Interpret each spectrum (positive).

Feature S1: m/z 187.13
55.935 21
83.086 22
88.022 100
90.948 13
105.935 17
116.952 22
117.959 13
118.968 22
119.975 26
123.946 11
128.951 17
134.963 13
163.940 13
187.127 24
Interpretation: Likely inorganic or metal-containing ion. (p = 0.80). Observed at 3.8 min.

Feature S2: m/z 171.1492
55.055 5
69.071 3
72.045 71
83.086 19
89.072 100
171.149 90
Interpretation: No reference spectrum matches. No formula scored well. Small ions: 89.072 C3H9N2O+, 83.086 C6H11+, 72.045 C3H6NO+. Observed at 3.8 min.

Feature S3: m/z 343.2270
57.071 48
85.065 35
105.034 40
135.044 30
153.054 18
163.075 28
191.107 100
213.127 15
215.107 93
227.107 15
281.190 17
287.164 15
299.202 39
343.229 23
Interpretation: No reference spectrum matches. No formula scored well. Small ions: 85.065 C5H9O+. Observed at 3.8 min.

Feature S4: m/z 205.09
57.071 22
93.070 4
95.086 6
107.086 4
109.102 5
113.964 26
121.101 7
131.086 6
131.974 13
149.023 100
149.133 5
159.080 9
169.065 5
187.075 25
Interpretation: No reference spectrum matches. No formula scored well. Small ions: 109.102 C8H13+, 95.086 C7H11+. Observed at 3.8 min.

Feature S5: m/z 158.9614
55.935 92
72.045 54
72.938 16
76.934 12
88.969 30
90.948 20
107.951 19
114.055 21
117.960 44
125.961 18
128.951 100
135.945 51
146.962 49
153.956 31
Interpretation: Likely inorganic or metal-containing ion. (p = 0.80). Observed at 3.8 min.

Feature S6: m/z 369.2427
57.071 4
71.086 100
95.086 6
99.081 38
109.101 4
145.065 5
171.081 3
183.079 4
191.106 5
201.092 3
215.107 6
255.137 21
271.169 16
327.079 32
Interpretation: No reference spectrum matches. No formula scored well. Small ions: 99.081 C6H11O+, 95.086 C7H11+. Observed at 3.8 min.

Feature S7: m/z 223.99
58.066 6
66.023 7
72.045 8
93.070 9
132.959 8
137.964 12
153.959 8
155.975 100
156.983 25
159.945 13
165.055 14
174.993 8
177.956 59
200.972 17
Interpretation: Likely inorganic or metal-containing ion. (p = 0.80). Observed at 3.8 min.

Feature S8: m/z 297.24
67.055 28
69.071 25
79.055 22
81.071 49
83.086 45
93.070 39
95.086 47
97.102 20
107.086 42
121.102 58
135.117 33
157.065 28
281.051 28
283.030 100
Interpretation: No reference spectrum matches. No formula scored well. Small ions: 97.102 C7H13+, 95.086 C7H11+, 93.070 C7H9+, 83.086 C6H11+, 81.071 C6H9+, 79.055 C6H7+, 69.071 C5H9+, 67.055 C5H7+. Observed at 3.8 min.

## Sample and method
Sample origin: Penicillium sp.
Instrument: Q-Exactive Plus
Preparation in this study: Q-Exactive Plus, data-dependent MS2, positive mode.
Medium: potato dextrose broth, SPE-depleted
Method: Q-Exactive Plus, ddMS2, positive mode
Project: Penicillium sp SPE DepletedMedia
Repository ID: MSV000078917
